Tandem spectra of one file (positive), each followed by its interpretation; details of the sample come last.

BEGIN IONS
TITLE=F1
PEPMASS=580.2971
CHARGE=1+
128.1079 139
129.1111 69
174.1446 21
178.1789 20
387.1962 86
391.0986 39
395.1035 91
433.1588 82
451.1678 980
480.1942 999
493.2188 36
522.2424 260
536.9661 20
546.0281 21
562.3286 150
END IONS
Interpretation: Small ions: 128.1079 C7H14NO+. No confident formula. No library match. Elutes at 7.3 min.

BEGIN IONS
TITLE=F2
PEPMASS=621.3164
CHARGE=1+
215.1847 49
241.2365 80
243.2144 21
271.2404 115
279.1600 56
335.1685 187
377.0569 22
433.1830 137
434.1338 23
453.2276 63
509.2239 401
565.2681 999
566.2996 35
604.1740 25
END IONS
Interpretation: The ion is C33H51O7P2+. This scan alone may not settle the call. Elutes at 7.3 min.

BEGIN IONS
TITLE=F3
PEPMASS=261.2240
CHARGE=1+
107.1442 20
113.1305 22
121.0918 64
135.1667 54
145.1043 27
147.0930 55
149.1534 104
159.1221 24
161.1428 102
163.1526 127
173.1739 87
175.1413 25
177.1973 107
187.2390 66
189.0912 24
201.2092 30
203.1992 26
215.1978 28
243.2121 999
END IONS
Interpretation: Tentative composition C18H29O+. Elutes at 7.5 min.
Peaks:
  m/z 243.2121 C18H27+ (loss of H2O)

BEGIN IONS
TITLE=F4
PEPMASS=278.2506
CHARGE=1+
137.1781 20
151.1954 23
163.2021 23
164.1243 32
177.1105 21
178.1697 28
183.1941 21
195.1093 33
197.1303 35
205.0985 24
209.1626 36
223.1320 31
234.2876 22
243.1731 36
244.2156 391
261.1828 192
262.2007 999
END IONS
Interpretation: The ion is C18H32NO+. This scan alone may not settle the call. Much of the strong signal is not assigned to this ion. Elutes at 7.6 min.

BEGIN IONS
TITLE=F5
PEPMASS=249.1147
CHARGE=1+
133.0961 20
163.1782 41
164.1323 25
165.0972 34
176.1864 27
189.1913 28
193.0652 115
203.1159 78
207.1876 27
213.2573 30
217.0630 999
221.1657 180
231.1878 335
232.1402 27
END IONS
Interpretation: Tentative composition C14H17O4+. This scan alone may not settle the call. Much of the strong signal is not assigned to this ion. Elutes at 7.7 min.

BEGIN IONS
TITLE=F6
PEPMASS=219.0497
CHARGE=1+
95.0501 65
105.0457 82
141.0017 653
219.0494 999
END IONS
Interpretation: Likely Diphenylsulfone, O=S(=O)(c1ccccc1)c1ccccc1 or a close isomer (C12H10O2S, [M+H]+). Likely class: Benzene and substituted derivatives. Elutes at 7.7 min.
Peaks:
  m/z 95.0501 C6H7O+
  m/z 141.0017 C6H5O2S+ (loss of C6H6)
  m/z 219.0494 precursor
Possible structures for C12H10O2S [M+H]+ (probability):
  Diphenylsulfone, O=S(=O)(c1ccccc1)c1ccccc1, p=46%
  other, p=54%

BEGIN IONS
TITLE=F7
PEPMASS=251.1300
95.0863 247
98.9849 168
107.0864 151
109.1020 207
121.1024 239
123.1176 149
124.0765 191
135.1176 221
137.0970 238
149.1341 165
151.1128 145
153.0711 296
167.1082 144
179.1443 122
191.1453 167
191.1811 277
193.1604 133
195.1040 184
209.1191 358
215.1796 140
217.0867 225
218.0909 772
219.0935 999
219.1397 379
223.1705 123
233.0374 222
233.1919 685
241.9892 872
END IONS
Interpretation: Tentative composition C14H19O4+. This spectrum alone may not be enough to confirm it. Elutes at 7.8 min.

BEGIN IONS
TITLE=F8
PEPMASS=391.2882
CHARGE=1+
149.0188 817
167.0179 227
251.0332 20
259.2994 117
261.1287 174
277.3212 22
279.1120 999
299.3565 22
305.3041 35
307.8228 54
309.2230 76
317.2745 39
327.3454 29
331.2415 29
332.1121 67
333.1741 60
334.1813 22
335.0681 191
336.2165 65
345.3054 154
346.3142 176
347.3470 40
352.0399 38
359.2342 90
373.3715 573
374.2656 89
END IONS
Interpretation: Tentative composition C24H39O4+. This scan alone may not settle the call. Much of the strong signal is not assigned to this ion. Elutes at 7.9 min.

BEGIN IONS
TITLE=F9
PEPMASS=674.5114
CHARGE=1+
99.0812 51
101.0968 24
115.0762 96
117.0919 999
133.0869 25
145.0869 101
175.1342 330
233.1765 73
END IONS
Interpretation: [M+NH4]+ of C33H68O12, probably PPG (11), CC(O)COC(C)COC(C)COC(C)COC(C)COC(C)COC(C)COC(C)COC(C)COC(C)COC(C)CO. Elutes at 7.9 min.
Peaks:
  m/z 99.0812 C6H11O+
  m/z 115.0762 C6H11O2+
  m/z 117.0919 C6H13O2+
  m/z 145.0869 C7H13O3+
  m/z 175.1342 C9H19O3+
  m/z 233.1765 C12H25O4+
Possible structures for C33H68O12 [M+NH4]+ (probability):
  PPG (11), CC(O)COC(C)COC(C)COC(C)COC(C)COC(C)COC(C)COC(C)COC(C)COC(C)COC(C)CO, p=70%
  other, p=30%

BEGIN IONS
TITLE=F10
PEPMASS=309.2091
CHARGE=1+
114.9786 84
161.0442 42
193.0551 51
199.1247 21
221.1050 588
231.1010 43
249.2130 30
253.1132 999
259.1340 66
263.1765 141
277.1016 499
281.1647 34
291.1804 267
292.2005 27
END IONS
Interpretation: The ion is C18H29O4+. This scan alone may not settle the call. Much of the strong signal is not assigned to this ion. Elutes at 8.0 min.

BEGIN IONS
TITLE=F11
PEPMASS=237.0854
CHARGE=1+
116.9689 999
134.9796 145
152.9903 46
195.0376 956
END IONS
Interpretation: Probably not a sample metabolite as such: calcium adduct ion, CaC8H21O3S+. Elutes at 8.1 min.

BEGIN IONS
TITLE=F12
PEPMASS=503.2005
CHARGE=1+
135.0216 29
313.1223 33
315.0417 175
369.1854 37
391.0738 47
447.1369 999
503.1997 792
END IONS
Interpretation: Precursor loses C4H8 to 447.1369. Tentative formulas, best first: C23H37O8P2+ (score 0.42, explains 100%). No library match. Elutes at 8.2 min.

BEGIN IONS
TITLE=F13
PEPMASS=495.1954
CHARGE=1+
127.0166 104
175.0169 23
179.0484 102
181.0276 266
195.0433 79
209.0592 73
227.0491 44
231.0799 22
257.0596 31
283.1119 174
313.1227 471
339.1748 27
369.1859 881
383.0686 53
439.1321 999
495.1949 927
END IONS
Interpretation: Precursor loses C4H8 to 439.1321. Tentative formulas, best first: C21H37O9P2+ (score 0.85, explains 100%). If right, neutral C21H36O9P2, [M+H]+. Under C21H37O9P2+: peaks explained: 439.1321 C17H29O9P2+, 383.0686 C13H21O9P2+, 369.1859 C19H30O5P+, 313.1227 C15H22O5P+, 283.1119 C14H20O4P+, 227.0491 C10H12O4P+, 209.0592 C7H14O5P+, 195.0433 C6H12O5P+, 181.0276 C5H10O5P+, 179.0484 C6H12O4P+, 127.0166 C2H8O4P+. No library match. Elutes at 8.3 min.

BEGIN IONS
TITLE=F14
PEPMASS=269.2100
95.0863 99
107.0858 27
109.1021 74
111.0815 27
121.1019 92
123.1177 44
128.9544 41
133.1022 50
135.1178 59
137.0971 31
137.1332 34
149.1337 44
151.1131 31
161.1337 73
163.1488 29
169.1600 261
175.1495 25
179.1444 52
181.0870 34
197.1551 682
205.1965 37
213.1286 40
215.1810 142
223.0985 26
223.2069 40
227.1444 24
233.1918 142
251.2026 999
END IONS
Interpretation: Small ions: 121.1019 C9H13+, 95.0863 C7H11+. No confident formula. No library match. Elutes at 8.4 min.

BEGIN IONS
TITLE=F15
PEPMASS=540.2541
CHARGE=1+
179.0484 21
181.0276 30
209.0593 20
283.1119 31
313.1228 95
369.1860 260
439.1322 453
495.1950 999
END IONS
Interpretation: Precursor loses C2H7N to 495.1950. Tentative formulas, best first: C23H44NO9P2+ (score 0.17, explains 100%). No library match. Elutes at 8.4 min.

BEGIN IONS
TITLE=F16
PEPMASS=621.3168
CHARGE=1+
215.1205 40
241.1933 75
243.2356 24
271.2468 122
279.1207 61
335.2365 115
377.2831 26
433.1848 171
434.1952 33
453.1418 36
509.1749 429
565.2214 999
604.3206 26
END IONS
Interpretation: The ion is C33H51O7P2+. This scan alone may not settle the call. Much of the strong signal is not assigned to this ion. Elutes at 8.5 min.

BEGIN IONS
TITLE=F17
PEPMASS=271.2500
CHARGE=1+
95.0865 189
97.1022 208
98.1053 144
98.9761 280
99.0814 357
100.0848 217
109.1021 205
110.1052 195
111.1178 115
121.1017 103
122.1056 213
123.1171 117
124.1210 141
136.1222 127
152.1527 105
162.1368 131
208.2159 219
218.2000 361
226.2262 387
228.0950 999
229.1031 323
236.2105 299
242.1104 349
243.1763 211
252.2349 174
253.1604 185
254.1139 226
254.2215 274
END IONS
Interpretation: No confident formula. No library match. Elutes at 8.5 min.

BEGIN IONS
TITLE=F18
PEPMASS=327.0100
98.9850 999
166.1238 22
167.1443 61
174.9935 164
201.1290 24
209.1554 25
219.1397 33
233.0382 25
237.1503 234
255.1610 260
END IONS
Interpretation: Tentative composition C9H19Cl3O4P+. This scan alone may not settle the call. Elutes at 8.6 min.
Possible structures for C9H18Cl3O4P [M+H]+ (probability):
  Tris(1-chloro-2-propyl)phosphate, CC(CCl)OP(=O)(OC(C)CCl)OC(C)CCl, p=28%
  Tris(2-chloropropyl) phosphate, CC(Cl)COP(=O)(OCC(C)Cl)OCC(C)Cl, p=3%
  other, p=69%

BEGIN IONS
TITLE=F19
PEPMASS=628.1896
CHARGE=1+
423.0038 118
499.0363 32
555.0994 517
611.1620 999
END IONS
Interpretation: Precursor loses NH3 to 611.1620. Tentative formulas, best first: C25H35NNaO16+ (score 0.40, explains 100%); C22H34N3O18+ (score 0.39, explains 100%); C20H39NO19P+ (score 0.10, explains 100%). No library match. Elutes at 8.7 min.

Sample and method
Organism or sample type: Mus musculus
Mass spectrometer: LTQ Orbitrap Velos
Preparation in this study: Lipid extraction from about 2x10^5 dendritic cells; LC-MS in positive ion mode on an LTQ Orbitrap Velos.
Run details: material: dendritic cells; time: 12 h; method: lipidomics, positive mode, LTQ Orbitrap Velos; treatment: mock inoculum
Title: Mouse dendritic cell lipidome response to wild-type West Nile virus (WNV-NY)
Keywords: omics, proteomics, West Nile virus
